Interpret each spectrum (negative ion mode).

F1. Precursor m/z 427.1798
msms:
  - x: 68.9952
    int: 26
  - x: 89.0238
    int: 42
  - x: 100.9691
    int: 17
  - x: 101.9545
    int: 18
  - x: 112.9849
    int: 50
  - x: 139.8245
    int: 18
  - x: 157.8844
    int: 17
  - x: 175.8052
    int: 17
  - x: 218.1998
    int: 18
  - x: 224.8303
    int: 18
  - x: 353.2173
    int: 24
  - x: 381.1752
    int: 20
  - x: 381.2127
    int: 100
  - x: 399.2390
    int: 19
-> No confident formula. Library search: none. The spectrum may be mixed. Eluted at 1.7 min. CE 35.

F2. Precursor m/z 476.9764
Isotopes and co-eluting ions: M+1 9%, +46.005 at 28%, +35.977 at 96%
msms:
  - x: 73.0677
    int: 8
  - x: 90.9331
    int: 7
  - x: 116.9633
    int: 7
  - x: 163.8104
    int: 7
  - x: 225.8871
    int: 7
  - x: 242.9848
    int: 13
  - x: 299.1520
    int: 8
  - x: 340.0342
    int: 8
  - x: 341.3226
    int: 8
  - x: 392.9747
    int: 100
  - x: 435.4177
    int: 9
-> Likely inorganic or metal-containing ion. Estimated probability 0.65. Eluted at 1.7 min. CE 35.

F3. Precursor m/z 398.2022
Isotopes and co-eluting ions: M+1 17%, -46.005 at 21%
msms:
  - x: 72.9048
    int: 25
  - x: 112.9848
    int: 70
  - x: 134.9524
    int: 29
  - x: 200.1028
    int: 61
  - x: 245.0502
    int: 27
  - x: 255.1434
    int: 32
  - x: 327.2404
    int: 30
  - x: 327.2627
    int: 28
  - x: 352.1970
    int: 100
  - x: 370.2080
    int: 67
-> Precursor loses CO to 370.2080, CH2O2 to 352.1970. No confident formula. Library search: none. Eluted at 1.7 min. CE 35.

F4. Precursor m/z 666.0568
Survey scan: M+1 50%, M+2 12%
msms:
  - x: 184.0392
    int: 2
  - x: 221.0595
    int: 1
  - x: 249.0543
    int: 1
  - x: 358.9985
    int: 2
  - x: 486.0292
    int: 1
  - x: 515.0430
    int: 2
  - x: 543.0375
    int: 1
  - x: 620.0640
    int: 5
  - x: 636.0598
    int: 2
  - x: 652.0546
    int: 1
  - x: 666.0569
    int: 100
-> No confident formula. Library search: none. Eluted at 1.7 min. CE 35.

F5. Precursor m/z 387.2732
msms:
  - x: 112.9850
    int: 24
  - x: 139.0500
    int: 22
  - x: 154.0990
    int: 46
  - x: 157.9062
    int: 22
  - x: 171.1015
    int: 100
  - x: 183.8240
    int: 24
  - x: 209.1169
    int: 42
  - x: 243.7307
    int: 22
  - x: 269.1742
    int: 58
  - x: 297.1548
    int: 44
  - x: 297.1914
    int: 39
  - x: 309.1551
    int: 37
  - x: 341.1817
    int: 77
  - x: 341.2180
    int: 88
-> Tentative composition C21H39O6-. This scan alone may not settle the call. Some main peaks are unassigned, so the spectrum may be mixed. The spectrum may be mixed. Eluted at 1.7 min. CE 35.

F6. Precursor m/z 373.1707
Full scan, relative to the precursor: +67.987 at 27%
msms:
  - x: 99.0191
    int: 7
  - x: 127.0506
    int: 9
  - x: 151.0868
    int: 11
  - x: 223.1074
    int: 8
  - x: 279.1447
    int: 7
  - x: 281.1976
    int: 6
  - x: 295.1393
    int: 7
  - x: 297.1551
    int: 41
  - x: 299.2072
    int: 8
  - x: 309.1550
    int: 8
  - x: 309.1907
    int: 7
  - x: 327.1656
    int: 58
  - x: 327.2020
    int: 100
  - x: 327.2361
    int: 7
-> Tentative composition C15H25N4O7-. Estimated probability 0.65. Eluted at 1.7 min. CE 35.
Annotated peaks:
- 99.0191 C3H3N2O2-
- 127.0506 C5H7N2O2-
- 151.0868 C8H11N2O-
- 223.1074 C11H15N2O3- (C4H10N2O4 lost)
- 295.1393 C13H19N4O4- (C2H6O3 lost)
- 297.1551 C13H21N4O4- (C2H4O3 lost)
- 309.1550 C14H21N4O4- (CH2O2 + H2O lost)
- 327.1656 C14H23N4O5- (CH2O2 lost)

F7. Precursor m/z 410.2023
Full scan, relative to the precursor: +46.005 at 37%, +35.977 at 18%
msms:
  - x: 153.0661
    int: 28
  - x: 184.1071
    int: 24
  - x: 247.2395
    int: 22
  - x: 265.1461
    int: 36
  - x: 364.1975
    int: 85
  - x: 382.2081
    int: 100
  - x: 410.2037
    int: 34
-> Precursor loses CO to 382.2081, CH2O2 to 364.1975. No confident formula. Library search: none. Eluted at 1.7 min. CE 35.

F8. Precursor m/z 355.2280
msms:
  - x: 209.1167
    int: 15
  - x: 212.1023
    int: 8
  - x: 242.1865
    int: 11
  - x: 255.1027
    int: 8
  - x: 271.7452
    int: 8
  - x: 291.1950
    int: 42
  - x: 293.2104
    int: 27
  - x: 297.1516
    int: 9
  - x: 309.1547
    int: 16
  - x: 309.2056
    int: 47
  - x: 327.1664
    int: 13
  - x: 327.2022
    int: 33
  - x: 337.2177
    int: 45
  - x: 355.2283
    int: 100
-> Precursor loses H2O to 337.2177. No confident formula. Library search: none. The spectrum may be mixed. Eluted at 1.8 min. CE 35.

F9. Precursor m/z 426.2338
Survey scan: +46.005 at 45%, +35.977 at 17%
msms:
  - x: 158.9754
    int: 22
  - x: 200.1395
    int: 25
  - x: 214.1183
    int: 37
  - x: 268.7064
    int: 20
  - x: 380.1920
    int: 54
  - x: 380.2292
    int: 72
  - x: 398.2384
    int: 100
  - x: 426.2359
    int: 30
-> Precursor loses CO to 398.2384, CH2O2 to 380.2292, C2H6O to 380.1920. Tentative formulas, best first: C18H36NO10- (score 0.72, explains 80%). Assuming C18H36NO10-: assigned ions: 398.2384 C17H36NO9-, 380.2292 C17H34NO8-, 380.1920 C16H30NO9-. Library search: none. Eluted at 1.8 min. CE 35.

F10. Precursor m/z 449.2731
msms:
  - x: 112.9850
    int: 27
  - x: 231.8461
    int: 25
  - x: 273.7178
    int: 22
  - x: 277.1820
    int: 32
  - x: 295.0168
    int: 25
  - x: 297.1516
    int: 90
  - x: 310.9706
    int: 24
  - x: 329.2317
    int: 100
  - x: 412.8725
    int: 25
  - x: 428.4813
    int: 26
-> The ion is C22H41O9-. This scan alone may not settle the call. The spectrum may be mixed. Eluted at 1.8 min. CE 35.

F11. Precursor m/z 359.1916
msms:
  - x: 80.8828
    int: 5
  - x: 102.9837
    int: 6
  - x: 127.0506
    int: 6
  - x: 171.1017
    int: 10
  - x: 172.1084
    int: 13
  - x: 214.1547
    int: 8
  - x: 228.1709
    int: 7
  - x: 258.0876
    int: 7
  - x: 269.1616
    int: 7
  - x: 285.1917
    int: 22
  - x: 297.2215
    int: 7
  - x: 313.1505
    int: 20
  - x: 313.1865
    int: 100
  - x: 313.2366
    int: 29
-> Precursor loses CH2O2 to 313.1865. No confident formula. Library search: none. The spectrum may be mixed. Eluted at 1.8 min. CE 35.

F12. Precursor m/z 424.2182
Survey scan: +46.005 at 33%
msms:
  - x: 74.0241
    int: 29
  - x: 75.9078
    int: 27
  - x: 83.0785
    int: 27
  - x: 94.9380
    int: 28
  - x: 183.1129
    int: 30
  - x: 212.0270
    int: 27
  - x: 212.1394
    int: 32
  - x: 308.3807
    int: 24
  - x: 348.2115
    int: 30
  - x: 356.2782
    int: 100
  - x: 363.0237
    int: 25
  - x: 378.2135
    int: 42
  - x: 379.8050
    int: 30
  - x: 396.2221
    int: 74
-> Precursor loses CO to 396.2221, CH2O2 to 378.2135. No confident formula. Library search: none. Eluted at 1.8 min. CE 35.

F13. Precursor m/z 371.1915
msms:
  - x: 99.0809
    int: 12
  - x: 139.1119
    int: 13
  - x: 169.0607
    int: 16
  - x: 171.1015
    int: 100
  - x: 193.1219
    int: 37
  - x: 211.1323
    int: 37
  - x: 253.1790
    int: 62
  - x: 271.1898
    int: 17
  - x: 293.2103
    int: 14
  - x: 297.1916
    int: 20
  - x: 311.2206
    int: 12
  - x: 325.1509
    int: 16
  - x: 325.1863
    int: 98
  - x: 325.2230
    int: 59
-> Tentative composition C16H27N4O6-. Estimated probability 0.55. The spectrum may be mixed. Eluted at 1.8 min. CE 35.
Annotated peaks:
- 99.0809 C6H11O-
- 139.1119 C9H15O-
- 169.0607 C7H9N2O3-
- 171.1015 C9H15O3-
- 193.1219 C12H17O2- (C4H10N4O4 lost)
- 211.1323 C12H19O3- (C4H8N4O3 lost)
- 297.1916 C14H25N4O3- (C2H2O3 lost)
- 325.1509 C14H21N4O5- (C2H6O lost)
- 325.1863 C15H25N4O4- (CH2O2 lost)

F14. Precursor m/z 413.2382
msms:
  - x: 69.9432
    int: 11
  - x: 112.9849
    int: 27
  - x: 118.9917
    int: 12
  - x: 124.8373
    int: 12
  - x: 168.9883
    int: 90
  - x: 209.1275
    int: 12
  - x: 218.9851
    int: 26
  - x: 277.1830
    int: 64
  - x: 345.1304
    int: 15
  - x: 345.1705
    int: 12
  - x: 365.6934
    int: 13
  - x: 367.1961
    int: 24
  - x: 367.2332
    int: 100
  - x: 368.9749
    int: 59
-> Precursor loses CH2O2 to 367.2332. No confident formula. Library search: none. The spectrum may be mixed. Eluted at 1.8 min. CE 35.

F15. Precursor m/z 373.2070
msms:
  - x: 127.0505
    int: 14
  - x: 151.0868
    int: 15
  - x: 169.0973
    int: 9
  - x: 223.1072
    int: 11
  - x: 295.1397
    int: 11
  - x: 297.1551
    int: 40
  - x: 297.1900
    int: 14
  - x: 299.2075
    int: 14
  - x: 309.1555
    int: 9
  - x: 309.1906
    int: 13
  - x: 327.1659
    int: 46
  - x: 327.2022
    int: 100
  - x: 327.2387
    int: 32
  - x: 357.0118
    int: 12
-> Tentative composition C16H29N4O6-. Estimated probability 0.60. The spectrum may be mixed. Eluted at 1.8 min. CE 35.
Annotated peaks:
- 127.0505 C5H7N2O2-
- 151.0868 C8H11N2O-
- 169.0973 C8H13N2O2-
- 223.1072 C11H15N2O3- (C5H14N2O3 lost)
- 295.1397 C13H19N4O4- (C3H10O2 lost)
- 297.1551 C13H21N4O4- (C3H8O2 lost)
- 297.1900 C14H25N4O3- (C2H4O3 lost)
- 299.2075 C14H27N4O3- (C2H2O3 lost)
- 309.1555 C14H21N4O4- (C2H8O2 lost)
- 309.1906 C15H25N4O3- (CH2O2 + H2O lost)
- 327.1659 C14H23N4O5- (C2H6O lost)
- 327.2022 C15H27N4O4- (CH2O2 lost)

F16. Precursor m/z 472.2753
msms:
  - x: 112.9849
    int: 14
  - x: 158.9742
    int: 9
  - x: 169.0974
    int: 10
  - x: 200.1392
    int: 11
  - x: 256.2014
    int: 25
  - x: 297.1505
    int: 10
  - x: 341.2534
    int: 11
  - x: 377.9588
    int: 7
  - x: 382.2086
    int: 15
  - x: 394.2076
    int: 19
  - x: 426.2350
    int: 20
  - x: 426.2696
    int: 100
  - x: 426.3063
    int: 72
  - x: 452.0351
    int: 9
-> Precursor loses CH2O2 to 426.2696. No confident formula. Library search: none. The spectrum may be mixed. Eluted at 1.8 min. CE 35.

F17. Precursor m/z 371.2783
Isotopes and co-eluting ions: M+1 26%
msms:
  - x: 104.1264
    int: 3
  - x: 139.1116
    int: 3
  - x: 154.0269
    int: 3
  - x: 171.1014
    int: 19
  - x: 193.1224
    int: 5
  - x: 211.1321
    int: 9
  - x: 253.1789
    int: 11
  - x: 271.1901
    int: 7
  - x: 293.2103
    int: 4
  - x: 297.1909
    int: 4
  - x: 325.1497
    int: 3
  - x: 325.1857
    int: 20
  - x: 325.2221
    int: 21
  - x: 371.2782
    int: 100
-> Likely formula C21H40O5 ([M-H]-, ion C21H39O5-). Estimated probability 0.75. Eluted at 1.8 min. CE 35.
Annotated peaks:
- 139.1116 C9H15O-
- 171.1014 C9H15O3-
- 193.1224 C12H17O2- (C9H22O3 lost)
- 211.1321 C12H19O3- (C9H20O2 lost)
- 253.1789 C15H25O3- (C6H14O2 lost)
- 271.1901 C15H27O4- (C6H12O lost)
- 293.2103 C18H29O3- (C3H10O2 lost)
- 371.2782 C21H39O5- (precursor)

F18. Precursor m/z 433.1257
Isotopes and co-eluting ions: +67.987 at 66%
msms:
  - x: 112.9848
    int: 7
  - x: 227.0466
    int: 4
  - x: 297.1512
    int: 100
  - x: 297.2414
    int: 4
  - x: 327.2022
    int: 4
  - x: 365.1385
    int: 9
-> Tentative formulas, best first: C21H25N2O4S2- (score 0.26, explains 72%). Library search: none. Eluted at 1.8 min. CE 35.

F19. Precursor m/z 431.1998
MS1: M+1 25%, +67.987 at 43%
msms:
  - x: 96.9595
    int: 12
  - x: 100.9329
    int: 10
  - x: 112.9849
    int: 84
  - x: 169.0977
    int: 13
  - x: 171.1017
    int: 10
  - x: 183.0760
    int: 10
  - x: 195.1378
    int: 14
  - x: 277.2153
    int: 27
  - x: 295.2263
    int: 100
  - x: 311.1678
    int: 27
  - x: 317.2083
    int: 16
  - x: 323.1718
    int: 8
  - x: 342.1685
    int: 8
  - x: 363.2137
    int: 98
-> Reads as magnesium adduct ion (MgC15H36N2O8Cl-). Estimated probability 0.53. Eluted at 1.8 min. CE 35.

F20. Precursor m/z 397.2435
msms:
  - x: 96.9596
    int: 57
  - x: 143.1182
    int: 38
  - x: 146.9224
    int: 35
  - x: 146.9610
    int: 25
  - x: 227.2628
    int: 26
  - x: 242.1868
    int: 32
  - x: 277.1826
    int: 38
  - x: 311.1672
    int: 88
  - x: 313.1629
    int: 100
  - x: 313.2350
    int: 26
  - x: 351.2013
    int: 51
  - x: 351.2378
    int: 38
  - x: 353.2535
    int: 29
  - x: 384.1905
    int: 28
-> Precursor loses CO2 to 353.2535, CH2O2 to 351.2378, C2H6O to 351.2013. Tentative formulas, best first: C22H37O4S- (score 0.09, explains 71%). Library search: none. Eluted at 1.8 min. CE 35.

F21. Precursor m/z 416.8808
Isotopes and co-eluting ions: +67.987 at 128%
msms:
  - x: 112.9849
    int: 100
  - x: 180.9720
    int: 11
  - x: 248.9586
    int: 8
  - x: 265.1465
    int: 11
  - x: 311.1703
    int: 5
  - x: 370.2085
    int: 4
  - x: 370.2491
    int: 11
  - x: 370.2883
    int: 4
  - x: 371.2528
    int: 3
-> Reads as salt cluster ion (C6H6O12Na3K2-). Estimated probability 0.88. Eluted at 1.8 min. CE 35.

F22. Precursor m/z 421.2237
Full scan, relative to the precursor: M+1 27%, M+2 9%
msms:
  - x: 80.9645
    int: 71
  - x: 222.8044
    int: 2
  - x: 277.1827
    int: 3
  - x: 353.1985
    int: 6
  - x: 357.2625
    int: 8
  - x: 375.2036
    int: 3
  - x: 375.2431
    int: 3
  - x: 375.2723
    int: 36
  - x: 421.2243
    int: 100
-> Likely formula C20H38O7S ([M-H]-, ion C20H37O7S-). Estimated probability 0.87. Eluted at 1.8 min. CE 35.
Chance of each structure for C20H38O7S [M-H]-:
- Docusate, CCCCC(CC)COC(=O)CC(C(=O)OCC(CC)CCCC)S(=O)(=O)O 0.26
- 1,4-dioctoxy-1,4-dioxobutane-2-sulfonic acid, CCCCCCCCOC(=O)CC(C(=O)OCCCCCCCC)S(=O)(=O)O 0.10
- 2,3-bis(2-ethylhexyl)-2-sulfobutanedioic acid, CCCCC(CC)CC(C(=O)O)C(CC(CC)CCCC)(C(=O)O)S(=O)(=O)O 0.08
- something else 0.56
Annotated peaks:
- 80.9645 HO3S-
- 357.2625 C20H37O5- (O2S lost)
- 421.2243 C20H37O7S- (precursor)

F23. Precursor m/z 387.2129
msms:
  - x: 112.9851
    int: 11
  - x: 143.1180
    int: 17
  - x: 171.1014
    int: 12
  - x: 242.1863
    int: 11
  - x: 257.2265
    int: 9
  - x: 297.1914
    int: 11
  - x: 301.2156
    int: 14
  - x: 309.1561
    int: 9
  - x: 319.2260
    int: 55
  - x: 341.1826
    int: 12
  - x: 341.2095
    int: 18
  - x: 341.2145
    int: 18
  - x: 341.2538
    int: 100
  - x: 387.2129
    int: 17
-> Tentative composition C23H31O5-. This scan alone may not settle the call. Some main peaks are unassigned, so the spectrum may be mixed. The spectrum may be mixed. Eluted at 1.8 min. CE 35.

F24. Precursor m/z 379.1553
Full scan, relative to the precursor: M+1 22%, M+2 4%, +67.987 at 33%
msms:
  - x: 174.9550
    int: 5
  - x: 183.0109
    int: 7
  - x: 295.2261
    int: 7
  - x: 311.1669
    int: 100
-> No confident formula. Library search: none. Eluted at 1.9 min. CE 35.

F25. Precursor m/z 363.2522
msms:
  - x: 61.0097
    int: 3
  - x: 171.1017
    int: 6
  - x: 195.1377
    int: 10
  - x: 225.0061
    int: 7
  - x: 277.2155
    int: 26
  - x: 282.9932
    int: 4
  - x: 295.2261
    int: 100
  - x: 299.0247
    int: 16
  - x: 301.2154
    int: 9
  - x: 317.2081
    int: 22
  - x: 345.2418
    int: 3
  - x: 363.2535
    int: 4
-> Tentative formulas, best first: C22H35O4- (score 0.90, explains 68%). The first would be C22H36O4 as [M-H]-. Assuming C22H35O4-: assigned ions: 317.2081 C20H29O3-, 301.2154 C20H29O2-, 295.2261 C18H31O3-, 277.2155 C18H29O2-, 195.1377 C12H19O2-, 171.1017 C9H15O3-. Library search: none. The spectrum may be mixed. Eluted at 1.9 min. CE 35.

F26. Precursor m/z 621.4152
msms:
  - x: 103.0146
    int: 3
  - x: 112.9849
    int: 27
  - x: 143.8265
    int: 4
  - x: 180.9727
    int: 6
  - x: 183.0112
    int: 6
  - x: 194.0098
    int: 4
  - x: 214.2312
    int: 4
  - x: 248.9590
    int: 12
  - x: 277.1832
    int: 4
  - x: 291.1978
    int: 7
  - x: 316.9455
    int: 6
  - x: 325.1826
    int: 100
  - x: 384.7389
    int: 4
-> Tentative composition C36H59O8-. The selected precursor is its M+2 isotope peak. Estimated probability 0.60. The spectrum may be mixed. Eluted at 1.9 min. CE 35.

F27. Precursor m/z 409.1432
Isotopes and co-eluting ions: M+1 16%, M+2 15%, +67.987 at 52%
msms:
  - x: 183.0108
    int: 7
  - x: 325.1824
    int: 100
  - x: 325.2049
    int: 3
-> Tentative formulas, best first: C24H25O4S- (score 0.18, explains 61%). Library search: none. Eluted at 1.9 min. CE 35.

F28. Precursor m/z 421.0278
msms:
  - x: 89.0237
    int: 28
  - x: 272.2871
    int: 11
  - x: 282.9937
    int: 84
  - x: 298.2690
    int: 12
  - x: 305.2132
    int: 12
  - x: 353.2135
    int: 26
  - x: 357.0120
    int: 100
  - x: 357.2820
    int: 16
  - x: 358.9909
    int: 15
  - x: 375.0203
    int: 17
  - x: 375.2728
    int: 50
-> Precursor loses CH2O2 + H2O to 357.0120. No confident formula. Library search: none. The spectrum may be mixed. Eluted at 2.0 min. CE 35.

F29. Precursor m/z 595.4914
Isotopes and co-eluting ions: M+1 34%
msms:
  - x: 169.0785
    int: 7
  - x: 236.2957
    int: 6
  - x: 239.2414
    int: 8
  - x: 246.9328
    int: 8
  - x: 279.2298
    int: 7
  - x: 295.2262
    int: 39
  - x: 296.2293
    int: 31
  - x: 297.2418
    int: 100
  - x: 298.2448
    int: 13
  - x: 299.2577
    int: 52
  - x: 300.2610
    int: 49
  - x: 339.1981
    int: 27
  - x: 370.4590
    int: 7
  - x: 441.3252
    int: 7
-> Tentative composition C36H67O6-. Estimated probability 0.69. Eluted at 2.0 min. CE 35.
Annotated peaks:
- 279.2298 C18H31O2-
- 295.2262 C18H31O3-
- 297.2418 C18H33O3-
- 299.2577 C18H35O3-

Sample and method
Species: Homo sapiens
MS platform: Obitrap ID-X Tribrid
Study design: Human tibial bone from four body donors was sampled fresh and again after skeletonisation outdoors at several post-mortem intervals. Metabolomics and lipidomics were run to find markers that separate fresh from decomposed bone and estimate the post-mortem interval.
Sample: method: HILIC, negative ESI, metabolomics; clinical group: deceased body donor; decomposition stage: Fresh; material: tibial bone; time: 2-10 days (fresh, pre-placement)
Data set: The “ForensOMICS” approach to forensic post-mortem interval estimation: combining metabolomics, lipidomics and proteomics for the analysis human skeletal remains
